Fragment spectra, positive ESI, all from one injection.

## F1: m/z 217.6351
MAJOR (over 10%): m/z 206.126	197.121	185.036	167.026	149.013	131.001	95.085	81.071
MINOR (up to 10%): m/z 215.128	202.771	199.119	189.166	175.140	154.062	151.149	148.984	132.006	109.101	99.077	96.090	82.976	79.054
No annotation. Observed at 546 s.

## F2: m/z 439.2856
MAJOR (over 10%): m/z 421.274 [C21H42O6P+ (loss of H2O)]	314.281	313.275 [C19H37O3+]	183.041 [C5H12O5P+]	155.014	127.016 [C2H8O4P+]	95.084	83.085 [C6H11+]
MINOR (up to 10%): m/z 439.281 [C21H44O7P+ (precursor)]	437.302	422.281	421.346	337.237 [C20H33O4+]	337.209	279.270 [C19H35O+]	255.090	246.985	149.138	141.028	131.004	85.028 [C4H5O2+]	81.070 [C6H9+]
[M+H]+ of C21H43O7P; a weak lead is CCCCCCCCCCCCCCCC(=O)OCC(O)COP(=O)(O)OCC or something close to it. Observed at 539 s.
Candidates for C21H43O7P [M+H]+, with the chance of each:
CCCCCCCCCCCCCCCC(=O)OCC(O)COP(=O)(O)OCC, p=56%
CCCCCCCCCCCCCCCC(=O)OCC(O)COP(=O)(OC)OC, p=9%
other, p=35%

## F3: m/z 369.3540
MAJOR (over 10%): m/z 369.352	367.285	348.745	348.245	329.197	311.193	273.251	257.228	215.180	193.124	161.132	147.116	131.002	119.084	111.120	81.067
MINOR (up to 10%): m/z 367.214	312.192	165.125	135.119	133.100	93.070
Best ion formula, uncertain: C27H45+. This scan alone may not settle the call. Some main peaks are unassigned, so the spectrum may be mixed. Observed at 533 s.

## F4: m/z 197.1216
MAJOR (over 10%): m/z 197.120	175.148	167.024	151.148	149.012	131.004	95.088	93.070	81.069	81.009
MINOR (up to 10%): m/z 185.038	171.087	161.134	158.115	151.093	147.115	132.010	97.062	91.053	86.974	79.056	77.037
No confident match or formula. Observed at 542 s.

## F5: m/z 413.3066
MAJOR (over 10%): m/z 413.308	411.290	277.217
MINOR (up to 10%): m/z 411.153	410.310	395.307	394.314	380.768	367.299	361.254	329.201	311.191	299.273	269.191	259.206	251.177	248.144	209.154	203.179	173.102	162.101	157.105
Best ion formula, uncertain: C27H41O3+. Observed at 541 s.

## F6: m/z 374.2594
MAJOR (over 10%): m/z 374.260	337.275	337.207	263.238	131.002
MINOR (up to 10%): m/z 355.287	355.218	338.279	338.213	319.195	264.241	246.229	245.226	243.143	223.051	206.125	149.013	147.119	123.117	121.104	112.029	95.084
Unknown. Observed at 545 s.

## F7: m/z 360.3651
MAJOR (over 10%): m/z 360.365 [C25H46N+ (precursor)]	240.272 [C16H34N+]	119.086 [C9H11+]
MINOR (up to 10%): m/z 342.739	342.243	242.285 [C16H36N+]	241.281	126.022	120.088	117.075	91.057
Best ion formula, uncertain: C25H46N+. This scan alone may not settle the call. Observed at 536 s.

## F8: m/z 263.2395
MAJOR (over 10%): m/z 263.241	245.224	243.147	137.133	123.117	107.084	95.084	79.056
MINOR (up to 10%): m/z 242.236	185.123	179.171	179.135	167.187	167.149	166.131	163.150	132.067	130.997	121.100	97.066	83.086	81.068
Best ion formula, uncertain: C18H31O+. This scan alone may not settle the call. Observed at 548 s.

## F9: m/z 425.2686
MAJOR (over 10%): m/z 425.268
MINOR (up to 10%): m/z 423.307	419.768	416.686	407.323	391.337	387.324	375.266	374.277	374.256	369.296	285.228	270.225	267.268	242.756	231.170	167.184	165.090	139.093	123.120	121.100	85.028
Best ion formula, uncertain: C20H42O7P+. This scan alone may not settle the call. Observed at 542 s.

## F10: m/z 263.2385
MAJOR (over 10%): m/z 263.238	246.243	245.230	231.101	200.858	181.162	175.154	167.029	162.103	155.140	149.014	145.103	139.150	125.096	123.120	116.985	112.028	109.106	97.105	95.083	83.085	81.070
Best ion formula, uncertain: C18H31O+. Possibly formed in the source. Observed at 547 s.

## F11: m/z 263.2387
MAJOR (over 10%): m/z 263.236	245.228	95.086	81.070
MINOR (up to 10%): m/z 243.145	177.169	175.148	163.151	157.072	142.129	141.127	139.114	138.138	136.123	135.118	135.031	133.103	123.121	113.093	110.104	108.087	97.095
The ion is C18H31O+. Possibly formed in the source. Observed at 545 s.

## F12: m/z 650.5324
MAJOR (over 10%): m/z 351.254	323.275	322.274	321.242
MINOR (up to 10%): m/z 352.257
Tentative formulas, best first: C34H72N3O8+ 0.10. Observed at 535 s.

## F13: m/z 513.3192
MAJOR (over 10%): m/z 495.308 [C24H48O8P+ (loss of H2O)]	348.247	342.310	341.307 [C21H41O3+]
MINOR (up to 10%): m/z 513.316 [C24H50O9P+ (precursor)]	511.391	510.387	477.298 [C24H46O7P+ (loss of 2 H2O)]	421.272	247.060	155.011 [C3H8O5P+]
Probably LPG 18:0, C24H49O9P, as [M+H]+. Observed at 539 s.

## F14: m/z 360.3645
MAJOR (over 10%): m/z 360.363 [C25H46N+ (precursor)]	240.268 [C16H34N+]	119.086 [C9H11+]
MINOR (up to 10%): m/z 342.742	241.272	120.087
Best ion formula, uncertain: C25H46N+. This scan alone may not settle the call. Observed at 537 s.

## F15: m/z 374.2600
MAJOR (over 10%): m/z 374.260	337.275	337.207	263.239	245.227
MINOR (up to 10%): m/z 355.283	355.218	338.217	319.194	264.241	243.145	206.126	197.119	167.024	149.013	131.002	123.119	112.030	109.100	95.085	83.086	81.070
Low-mass fragments fit 123.119 C9H15+, 83.086 C6H11+. Observed at 543 s.

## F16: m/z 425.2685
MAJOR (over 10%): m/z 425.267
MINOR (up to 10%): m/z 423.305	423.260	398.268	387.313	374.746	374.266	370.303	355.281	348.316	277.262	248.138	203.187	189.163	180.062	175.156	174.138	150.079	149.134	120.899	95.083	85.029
Best ion formula, uncertain: C20H42O7P+. This scan alone may not settle the call. Observed at 543 s.

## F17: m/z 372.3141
MAJOR (over 10%): m/z 355.283 [C21H39O4+ (loss of NH3)]	338.214	337.273 [C21H37O3+ (loss of H2O + NH3)]	337.210	319.198	264.241	263.239 [C18H31O+]	245.229 [C18H29+]	197.124	149.012	123.117 [C9H15+]	121.103 [C9H13+]	109.101 [C8H13+]	107.087 [C8H11+]	95.086 [C7H11+]	83.084
MINOR (up to 10%): m/z 355.217	167.028	149.136	147.120	131.004	81.070 [C6H9+]
C21H42NO4+; most likely C21H38O4 as [M+NH4]+. No structure assigned. Observed at 548 s.

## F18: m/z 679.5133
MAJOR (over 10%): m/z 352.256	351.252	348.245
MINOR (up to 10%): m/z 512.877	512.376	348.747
Probably MG 16:1, C19H36O4, as [2M+Na]+. Another ion of the same compound would help confirm this. Observed at 532 s.

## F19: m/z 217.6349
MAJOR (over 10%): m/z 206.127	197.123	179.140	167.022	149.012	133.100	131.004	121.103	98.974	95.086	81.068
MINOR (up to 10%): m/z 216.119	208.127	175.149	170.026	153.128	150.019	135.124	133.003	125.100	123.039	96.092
No confident match or formula. Observed at 547 s.

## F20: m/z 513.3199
MAJOR (over 10%): m/z 348.243	342.312	341.307 [C21H41O3+]
MINOR (up to 10%): m/z 510.395	495.310 [C24H48O8P+ (loss of H2O)]	477.299 [C24H46O7P+ (loss of 2 H2O)]	421.275	348.747	343.313	311.191
Probably LPG 18:0, C24H49O9P, as [M+H]+. Observed at 537 s.

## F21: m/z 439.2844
MAJOR (over 10%): m/z 422.274	421.272 [C21H42O6P+ (loss of H2O)]	315.283	314.279	313.275 [C19H37O3+]	201.054	183.043 [C5H12O5P+]	155.012	127.015 [C2H8O4P+]
MINOR (up to 10%): m/z 431.747	421.355	404.259	365.320	243.160 [C13H23O4+]	184.057	163.149 [C12H19+]	140.067	137.136	121.100	109.103 [C8H13+]	99.121	98.983
[M+H]+ of C21H43O7P; a weak lead is CCCCCCCCCCCCCCCC(=O)OCC(O)COP(=O)(O)OCC or something close to it. Class: Glycerophospholipids. Observed at 537 s.
Candidates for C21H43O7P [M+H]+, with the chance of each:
CCCCCCCCCCCCCCCC(=O)OCC(O)COP(=O)(O)OCC, p=56%
CCCCCCCCCCCCCCCC(=O)OCC(O)COP(=O)(OC)OC, p=9%
other, p=35%

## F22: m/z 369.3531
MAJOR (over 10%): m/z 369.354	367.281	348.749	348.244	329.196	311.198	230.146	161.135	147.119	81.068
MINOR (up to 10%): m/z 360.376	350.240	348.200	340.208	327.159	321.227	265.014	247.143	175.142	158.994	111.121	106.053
Best ion formula, uncertain: C27H45+. This scan alone may not settle the call. Some main peaks are unassigned, so the spectrum may be mixed. Observed at 535 s.

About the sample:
Organism or sample type: Mus musculus
Instrument: maXis
Time: 6 months
Treatment: high-fat diet
Strain: C57Bl/6
Antibiotics: none
Health: NASH, obese, no b or t cells
Method: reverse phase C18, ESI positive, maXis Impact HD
Material: feces
Extract: ethanol-water (9:1)
Dataset: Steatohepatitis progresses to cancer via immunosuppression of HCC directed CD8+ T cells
